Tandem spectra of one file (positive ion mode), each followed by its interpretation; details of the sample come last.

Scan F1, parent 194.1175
58.0656 (I=19) (C3H8N+)
59.0734 (I=1)
84.9598 (I=6)
102.9699 (I=2)
107.0494 (I=4) (C7H7O+ (loss of C4H9NO))
135.0440 (I=57) (C8H7O2+ (loss of C3H9N))
172.8085 (I=1)
188.9247 (I=2)
194.1175 (I=100) (C11H16NO2+ precursor)
Call: [M]+ of C11H16NO2; best candidate, uncertain: (4-carboxyphenyl)methyl-trimethylazanium, C[N+](C)(C)Cc1ccc(C(=O)O)cc1. It comes off at 94 s.
Possible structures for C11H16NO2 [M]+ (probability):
- (4-carboxyphenyl)methyl-trimethylazanium, C[N+](C)(C)Cc1ccc(C(=O)O)cc1 (57%)
- (3-carboxyphenyl)methyl-trimethylazanium, C[N+](C)(C)Cc1cccc(C(=O)O)c1 (6%)
- not listed (37%)

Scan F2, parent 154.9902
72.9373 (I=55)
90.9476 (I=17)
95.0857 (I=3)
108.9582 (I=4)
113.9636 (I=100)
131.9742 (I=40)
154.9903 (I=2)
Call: Likely inorganic or metal-containing ion. It comes off at 144 s.

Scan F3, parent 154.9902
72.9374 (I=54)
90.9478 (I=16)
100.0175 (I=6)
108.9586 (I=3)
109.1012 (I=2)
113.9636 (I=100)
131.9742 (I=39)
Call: Likely inorganic or metal-containing ion. It comes off at 106 s.

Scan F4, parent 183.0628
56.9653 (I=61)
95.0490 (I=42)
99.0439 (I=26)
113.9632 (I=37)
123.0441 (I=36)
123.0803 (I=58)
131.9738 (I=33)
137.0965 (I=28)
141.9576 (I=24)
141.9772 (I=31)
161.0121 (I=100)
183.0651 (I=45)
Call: Small ions: 99.0439 C5H7O2+. No confident formula. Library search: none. It comes off at 159 s.

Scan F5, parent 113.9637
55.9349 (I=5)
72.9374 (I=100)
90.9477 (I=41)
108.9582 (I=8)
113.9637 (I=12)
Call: Reads as iron adduct ion (FeC2H4NO+). It comes off at 106 s.

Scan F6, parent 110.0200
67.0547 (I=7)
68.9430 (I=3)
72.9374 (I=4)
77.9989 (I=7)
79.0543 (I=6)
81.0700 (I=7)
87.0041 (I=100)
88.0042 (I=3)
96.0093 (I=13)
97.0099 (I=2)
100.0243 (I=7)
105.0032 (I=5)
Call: Reads as magnesium adduct ion (MgC2H4N3O+). This scan alone may not settle the call. It comes off at 130 s.

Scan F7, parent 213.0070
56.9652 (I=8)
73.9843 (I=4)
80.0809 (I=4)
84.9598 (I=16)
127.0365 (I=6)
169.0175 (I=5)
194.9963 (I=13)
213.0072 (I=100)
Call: Likely inorganic or metal-containing ion. This scan alone may not settle the call. It comes off at 104 s.

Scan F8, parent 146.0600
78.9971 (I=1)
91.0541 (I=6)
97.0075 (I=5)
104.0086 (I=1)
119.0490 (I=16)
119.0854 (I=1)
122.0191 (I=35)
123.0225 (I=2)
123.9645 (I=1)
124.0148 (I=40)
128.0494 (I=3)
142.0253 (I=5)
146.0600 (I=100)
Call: Composition C9H8NO+; not identified further. It comes off at 156 s.

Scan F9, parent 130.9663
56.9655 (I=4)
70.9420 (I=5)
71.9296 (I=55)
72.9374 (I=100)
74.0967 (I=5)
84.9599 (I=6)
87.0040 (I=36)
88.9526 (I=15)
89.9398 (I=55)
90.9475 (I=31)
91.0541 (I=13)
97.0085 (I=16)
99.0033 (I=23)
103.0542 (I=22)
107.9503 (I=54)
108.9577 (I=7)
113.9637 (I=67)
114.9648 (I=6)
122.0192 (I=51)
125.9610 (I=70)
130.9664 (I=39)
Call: Likely inorganic or metal-containing ion. It comes off at 155 s.

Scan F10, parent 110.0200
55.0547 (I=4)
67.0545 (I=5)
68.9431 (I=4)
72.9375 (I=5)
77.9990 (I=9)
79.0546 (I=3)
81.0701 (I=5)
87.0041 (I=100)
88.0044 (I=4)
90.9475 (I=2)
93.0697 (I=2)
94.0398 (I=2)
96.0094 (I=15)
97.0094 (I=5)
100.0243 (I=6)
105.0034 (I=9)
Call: Reads as magnesium adduct ion (MgC2H4N3O+). This scan alone may not settle the call. It comes off at 98 s.

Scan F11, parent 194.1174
58.0656 (I=19) (C3H8N+)
84.9598 (I=6)
107.0490 (I=4) (C7H7O+ (loss of C4H9NO))
135.0440 (I=58) (C8H7O2+ (loss of C3H9N))
136.0472 (I=4)
188.9242 (I=2)
194.1175 (I=100) (C11H16NO2+ precursor)
Call: [M]+ of C11H16NO2; best candidate, uncertain: (4-carboxyphenyl)methyl-trimethylazanium, C[N+](C)(C)Cc1ccc(C(=O)O)cc1. It comes off at 124 s.
Possible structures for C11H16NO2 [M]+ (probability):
- (4-carboxyphenyl)methyl-trimethylazanium, C[N+](C)(C)Cc1ccc(C(=O)O)cc1 (57%)
- (3-carboxyphenyl)methyl-trimethylazanium, C[N+](C)(C)Cc1cccc(C(=O)O)c1 (6%)
- not listed (37%)

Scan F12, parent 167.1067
53.9160 (I=4)
56.9653 (I=6)
80.0432 (I=6)
81.0702 (I=7) (C6H9+ (loss of C4H6O2))
84.9598 (I=100)
93.0701 (I=16) (C7H9+ (loss of C3H6O2))
97.0643 (I=7) (C6H9O+ (loss of C4H6O))
102.9704 (I=30)
107.0855 (I=65) (C8H11+ (loss of C2H4O2))
109.0650 (I=10) (C7H9O+ (loss of C3H6O))
121.0648 (I=18) (C8H9O+ (loss of C2H6O))
121.1010 (I=23) (C9H13+ (loss of CH2O2))
139.9816 (I=7)
149.0592 (I=7)
149.0959 (I=24) (C10H13O+ (loss of H2O))
167.1062 (I=22) (C10H15O2+ precursor)
Call: Composition C10H15O2+; not identified further. It comes off at 121 s.

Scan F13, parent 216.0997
109.9763 (I=6)
157.0260 (I=100) (C8H6NaO2+ (loss of C3H9N))
173.1838 (I=6)
199.0276 (I=10)
216.1003 (I=14) (C11H15NNaO2+ precursor)
Call: Ion formula probably C11H15NNaO2+. It comes off at 102 s.

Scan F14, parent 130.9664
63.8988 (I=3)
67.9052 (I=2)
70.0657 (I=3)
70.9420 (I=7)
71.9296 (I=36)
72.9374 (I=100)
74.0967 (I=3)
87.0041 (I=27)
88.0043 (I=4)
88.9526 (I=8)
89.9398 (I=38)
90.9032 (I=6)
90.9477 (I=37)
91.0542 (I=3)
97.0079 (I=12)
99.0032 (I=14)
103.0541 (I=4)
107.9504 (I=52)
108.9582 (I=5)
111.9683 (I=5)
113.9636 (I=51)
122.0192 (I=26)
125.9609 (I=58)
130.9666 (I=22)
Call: Likely inorganic or metal-containing ion. It comes off at 124 s.

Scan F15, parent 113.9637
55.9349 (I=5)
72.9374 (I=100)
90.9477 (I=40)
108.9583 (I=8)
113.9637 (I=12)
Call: Reads as iron adduct ion (FeC2H4NO+). It comes off at 136 s.

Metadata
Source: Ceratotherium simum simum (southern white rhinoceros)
Mass spectrometer: Q Exactive
Preparation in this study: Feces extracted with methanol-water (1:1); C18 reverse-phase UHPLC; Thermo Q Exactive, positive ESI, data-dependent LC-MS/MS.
Run details: extract: methanol-water (1:1); material: feces; method: C18 reverse phase, positive ESI, Q Exactive; health: healthy; sex: male
Data set: SD Zoo - Rhino fecal samples 2019
